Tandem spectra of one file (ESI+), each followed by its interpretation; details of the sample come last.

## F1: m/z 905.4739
strong (>30%): 344.1801 588.2984
medium (5-30%): 217.1311 [C13H17N2O+] 227.0996 235.1061 [C12H15N2O3+] 245.1281 247.1456 [C19H19+] 316.1570 318.1808 345.1795 358.1952 415.2268 491.2489 534.3104 535.3085 562.2987 563.3129 589.3074 659.3381 660.3337 905.4778 [C46H65N8O11+ (precursor)]
weak (<5%): 120.0787 [C8H10N+] 199.1003 266.1213 317.1675 346.1935 359.2036 382.1682 392.1999 420.2146 471.2160 521.2550 536.3085
ID: Tentatively CC(NC(=O)C(NC(=O)C(N)Cc1ccccc1)C(C)C)C(=O)N1CCCC1C(=O)NC(Cc1ccccc1)C(=O)N1CCCC1C(=O)NC(CCC(=O)O)C(=O)NC(C(=O)O)C(C)C or a related isomer (C46H64N8O11, [M+H]+). Likely class: Carboxylic acids and derivatives. (p = 0.63). Retention time: 4.2 min.
Structure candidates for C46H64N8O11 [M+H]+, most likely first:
  CC(NC(=O)C(NC(=O)C(N)Cc1ccccc1)C(C)C)C(=O)N1CCCC1C(=O)NC(Cc1ccccc1)C(=O)N1CCCC1C(=O)NC(CCC(=O)O)C(=O)NC(C(=O)O)C(C)C: 63%
  not listed: 37%

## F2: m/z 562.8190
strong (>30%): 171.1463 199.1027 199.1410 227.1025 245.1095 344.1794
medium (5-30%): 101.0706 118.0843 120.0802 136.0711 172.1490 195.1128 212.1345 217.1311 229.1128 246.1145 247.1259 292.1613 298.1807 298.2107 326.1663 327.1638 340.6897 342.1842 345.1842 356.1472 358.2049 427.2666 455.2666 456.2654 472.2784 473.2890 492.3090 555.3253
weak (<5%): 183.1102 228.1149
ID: By mass alone: 120.0802 C8H10N+, 118.0843 C5H12NO2+, 101.0706 C4H9N2O+. Retention time: 4.2 min.

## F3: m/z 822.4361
strong (>30%): 245.1263 [C14H17N2O2+] 300.1882 360.1886
medium (5-30%): 116.0689 [C5H10NO2+] 136.0715 201.1210 [C9H17N2O3+] 217.1311 [C13H17N2O+] 229.1546 246.1316 255.1699 261.1242 [C19H17O+] 263.1354 [C14H19N2O3+] 301.1927 361.1890 408.1901 409.1928 435.2507 463.2550 523.2530 524.2526 560.3126 707.3740 822.4449
weak (<5%): 115.0838 128.0692 173.1243 175.0941 202.1192 207.1229 218.1323 235.1443 [C18H19+] 264.1364 362.1826 464.2518 542.2980 798.1529
ID: C42H60N7O10+; most likely C42H59N7O10 as [M+H]+. No structure assigned. Likely class: Carboxylic acids and derivatives. (p = 0.88). Retention time: 4.3 min.
Structure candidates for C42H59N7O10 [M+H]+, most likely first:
  CC(C)CC(NC(=O)C(N)CO)C(=O)NC(C(=O)NC(Cc1ccc(O)cc1)C(=O)N1CCCC1C(=O)NC(Cc1ccccc1)C(=O)N1CCCC1C(=O)O)C(C)C (in silico): 11%
  CCC(C)C(NC(=O)C(N)CO)C(=O)NC(C(=O)NC(Cc1ccc(O)cc1)C(=O)N1CCCC1C(=O)NC(Cc1ccccc1)C(=O)N1CCCC1C(=O)O)C(C)C (in silico): 4%
  not listed: 85%

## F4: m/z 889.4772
strong (>30%): 383.2246 627.3397
medium (5-30%): 136.0752 [C8H10NO+] 217.1282 [C8H17N4O3+] 229.1529 [C11H21N2O3+] 230.1519 [C15H20NO+] 244.1249 245.1187 263.1345 286.1721 384.2267 399.2015 507.2552 530.2998 628.3449 661.3339 889.4744 [C46H65N8O10+ (precursor)]
weak (<5%): 116.0710 195.0685 197.1390 358.2046 359.1267 360.1855 371.1916 413.3474 508.2529 629.3663 656.3161 662.3315 673.3433 711.3768 738.7031 791.4028
ID: Tentatively CCC(C)C(NC(=O)C1CCCN1C(=O)CNC(=O)C1CCCN1C(=O)C(Cc1ccccc1)NC(=O)C1CCCN1C(=O)C(Cc1ccc(O)cc1)NC(=O)C(N)C(C)C)C(=O)O or a related isomer (C46H64N8O10, [M+H]+). Likely class: Carboxylic acids and derivatives. (p = 0.51). Retention time: 4.3 min.
Structure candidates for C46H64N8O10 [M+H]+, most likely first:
  CCC(C)C(NC(=O)C1CCCN1C(=O)CNC(=O)C1CCCN1C(=O)C(Cc1ccccc1)NC(=O)C1CCCN1C(=O)C(Cc1ccc(O)cc1)NC(=O)C(N)C(C)C)C(=O)O: 38%
  not listed: 62%

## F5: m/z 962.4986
strong (>30%): 326.1686 548.2702 549.2716 740.3922 792.3896 793.3948 962.4966 [C48H68N9O12+ (precursor)]
medium (5-30%): 217.1312 [C13H17N2O+] 227.1008 245.1268 [C14H17N2O2+] 268.1629 322.1721 327.1725 387.2376 415.2319 471.2220 473.2390 550.2778 570.2904 571.2902 641.3302 717.3596 741.3980 794.4000 887.4656
weak (<5%): 472.2261 474.2408 496.2717 512.2836 542.2980 642.3350 695.3353 712.3916 718.3636 863.4346 888.4640
ID: C48H68N9O12+; most likely C48H67N9O12 as [M+H]+. No structure assigned. Likely class: Carboxylic acids and derivatives. (p = 0.85). Retention time: 4.3 min.
Structure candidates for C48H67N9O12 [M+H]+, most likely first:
  CC(NC(=O)C(N)C(C)C)C(=O)N1CCCC1C(=O)NC(Cc1ccccc1)C(=O)N1CCCC1C(=O)NC(CCC(=O)O)C(=O)NC(C(=O)NC(Cc1ccccc1)C(=O)NCC(=O)O)C(C)C (in silico): 14%
  not listed: 86%

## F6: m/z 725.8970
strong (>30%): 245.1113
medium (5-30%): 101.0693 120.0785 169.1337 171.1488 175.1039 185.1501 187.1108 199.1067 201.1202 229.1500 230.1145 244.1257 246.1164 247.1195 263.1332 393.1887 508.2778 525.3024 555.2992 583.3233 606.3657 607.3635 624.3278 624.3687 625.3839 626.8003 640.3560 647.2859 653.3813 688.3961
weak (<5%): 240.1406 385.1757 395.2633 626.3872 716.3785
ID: By mass alone: 171.1488 C9H19N2O+, 169.1337 C9H17N2O+, 101.0693 C4H9N2O+. Retention time: 4.3 min.

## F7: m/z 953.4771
strong (>30%): 245.1107 489.2341
medium (5-30%): 244.1256 246.1149 295.1458 316.1627 [C17H22N3O3+] 392.1919 394.2116 395.2128 465.2454 490.2340 560.2700 561.2701 562.2987 709.3628 710.3617 953.4797
weak (<5%): 229.1502 247.1248 263.1394 [C19H19O+] 366.1797 539.2676 563.3118 639.3305 659.3471
ID: Ion formula probably C50H65N8O11+. (p = 0.66). Retention time: 4.4 min.
Structure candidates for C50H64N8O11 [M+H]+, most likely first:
  CC(NC(=O)C(NC(=O)C(Cc1ccccc1)NC(=O)C(N)Cc1ccccc1)C(C)C)C(=O)N1CCCC1C(=O)NC(Cc1ccccc1)C(=O)N1CCCC1C(=O)NC(CCC(=O)O)C(=O)O (in silico): 12%
  not listed: 88%

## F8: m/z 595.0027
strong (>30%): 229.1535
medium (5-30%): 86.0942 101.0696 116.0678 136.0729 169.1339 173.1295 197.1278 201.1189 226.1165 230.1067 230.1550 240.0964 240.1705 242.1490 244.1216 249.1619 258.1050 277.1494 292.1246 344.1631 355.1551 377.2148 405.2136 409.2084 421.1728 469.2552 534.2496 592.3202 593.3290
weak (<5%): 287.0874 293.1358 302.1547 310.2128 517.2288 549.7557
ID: By mass alone: 101.0696 C4H9N2O+, 86.0942 C5H12N+. Retention time: 4.4 min.

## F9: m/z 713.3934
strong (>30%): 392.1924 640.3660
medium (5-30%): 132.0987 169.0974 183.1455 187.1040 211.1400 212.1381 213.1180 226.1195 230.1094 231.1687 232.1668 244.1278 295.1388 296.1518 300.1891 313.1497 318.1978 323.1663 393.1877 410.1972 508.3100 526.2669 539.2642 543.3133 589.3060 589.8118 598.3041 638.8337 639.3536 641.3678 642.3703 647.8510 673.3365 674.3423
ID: No annotation. Retention time: 4.4 min.

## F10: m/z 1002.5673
strong (>30%): 383.2273 627.3500 1002.5588 [C52H76N9O11+ (precursor)]
medium (5-30%): 229.1518 245.1290 376.2227 384.2319 408.1888 473.2671 620.3399 621.3348 628.3505 629.3499 790.3990 791.3989
weak (<5%): 213.1546 215.1425 [C15H19O+] 244.1381 310.2094 385.2423 474.2825 479.2686 491.2064 592.3506 593.3606 717.3970 774.4210 951.9871
ID: C52H76N9O11+; most likely C52H75N9O11 as [M+H]+. No structure assigned. (p = 0.85). Retention time: 4.5 min.

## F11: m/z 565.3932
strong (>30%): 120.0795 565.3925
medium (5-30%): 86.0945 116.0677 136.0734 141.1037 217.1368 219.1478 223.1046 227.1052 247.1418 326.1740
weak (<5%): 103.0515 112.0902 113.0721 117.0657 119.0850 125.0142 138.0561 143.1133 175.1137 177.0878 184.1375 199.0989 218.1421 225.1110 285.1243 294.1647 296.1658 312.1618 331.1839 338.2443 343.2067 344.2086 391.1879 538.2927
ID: By mass alone: 119.0850 C9H11+, 86.0945 C5H12N+. Retention time: 4.6 min.

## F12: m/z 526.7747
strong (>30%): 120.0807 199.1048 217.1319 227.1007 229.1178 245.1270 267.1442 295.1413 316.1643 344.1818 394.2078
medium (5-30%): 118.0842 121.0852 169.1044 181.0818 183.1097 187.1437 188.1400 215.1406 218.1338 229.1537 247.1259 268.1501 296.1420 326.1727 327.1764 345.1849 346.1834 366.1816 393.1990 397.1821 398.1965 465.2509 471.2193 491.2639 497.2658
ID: By mass alone: 118.0842 C5H12NO2+. Retention time: 4.6 min.

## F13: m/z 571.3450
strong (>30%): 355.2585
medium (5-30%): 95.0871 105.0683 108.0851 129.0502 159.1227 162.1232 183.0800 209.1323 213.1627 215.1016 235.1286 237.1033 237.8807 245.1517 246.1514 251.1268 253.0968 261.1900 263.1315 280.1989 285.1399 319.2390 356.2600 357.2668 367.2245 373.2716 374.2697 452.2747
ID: Ion formula C30H51O10+; adduct and structure open. This scan alone may not settle the call. Much of the strong signal is not assigned to this ion. Retention time: 5.0 min.

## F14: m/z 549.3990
strong (>30%): 549.3969 [C30H53N4O5+ (precursor)]
medium (5-30%): 115.0788 121.0967 [C4H13N2O2+] 158.0870 161.0924 164.9243 169.0921 171.0722 175.1282 176.1212 181.0762 227.1122 [C9H15N4O3+] 229.1494 235.1436 [C13H19N2O2+] 236.9355 237.1766 [C10H25N2O4+] 241.1941 [C18H25+] 245.1115 [C10H17N2O5+] 251.1656 279.1663 295.1938 [C11H27N4O5+] 295.2448 [C16H31N4O+] 311.2334 [C22H31O+] 319.2438 321.1139 337.2462 [C19H33N2O3+] 431.1489 496.3643 531.3962 532.3745 [C30H50N3O5+]
ID: Tentatively Arg-UDCA, CC(CCC(=O)NC(CCCNC(=N)N)C(=O)O)C1CCC2C3C(O)CC4CC(O)CCC4(C)C3CCC12C or a related isomer (C30H52N4O5, [M+H]+). This scan alone may not settle the call. (p = 0.67). Retention time: 5.0 min.
Structure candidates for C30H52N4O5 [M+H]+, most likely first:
  Arg-UDCA, CC(CCC(=O)NC(CCCNC(=N)N)C(=O)O)C1CCC2C3C(O)CC4CC(O)CCC4(C)C3CCC12C: 25%
  Arg-DCA, CC(CCC(=O)NC(CCCNC(=N)N)C(=O)O)C1CCC2C3CCC4CC(O)CCC4(C)C3CC(O)C12C: 6%
  not listed: 69%

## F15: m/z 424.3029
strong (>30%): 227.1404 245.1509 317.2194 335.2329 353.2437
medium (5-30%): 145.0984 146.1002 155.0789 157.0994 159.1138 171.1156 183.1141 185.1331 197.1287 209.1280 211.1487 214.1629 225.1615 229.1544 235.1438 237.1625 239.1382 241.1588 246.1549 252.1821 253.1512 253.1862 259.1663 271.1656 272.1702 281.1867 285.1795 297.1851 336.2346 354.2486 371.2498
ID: Ion formula C24H42NO5+; adduct and structure open. Retention time: 5.1 min.

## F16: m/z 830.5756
strong (>30%): 353.2445 [C24H33O2+] 371.2547 [C24H35O3+] 389.2659 [C24H37O4+] 424.3020 [C24H42NO5+]
medium (5-30%): 271.1671 [C18H23O2+] 335.2339 [C24H31O+] 354.2484 372.2596 390.2690 407.2756 [C24H39O5+] 425.3045 429.2586 [C26H37O5+] 447.2703 [C26H39O6+]
weak (<5%): 336.2392 355.2495 391.2716
ID: [2M+NH4]+ of C24H38O5; best candidate, uncertain: 3-alpha-7-beta-12-keto, CC(CCC(=O)O)C1CCC2C3C(O)CC4CC(O)CCC4(C)C3CC(=O)C12C. Another ion of the same compound would help confirm this. (p = 0.62). Retention time: 5.1 min.

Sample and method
Organism or sample type: Mus musculus
MS platform: maXis
Preparation in this study: Fecal cultures exposed to bile acid conjugates, extracted, and analysed by LC-MS/MS on a Bruker maXis qTOF.
Treatment: Leu-conjugated bile acid
Material: fecal culture
Method: LC-MS maXis
Dose: 25 uM
Project: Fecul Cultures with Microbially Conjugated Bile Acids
Keywords: Bile acid
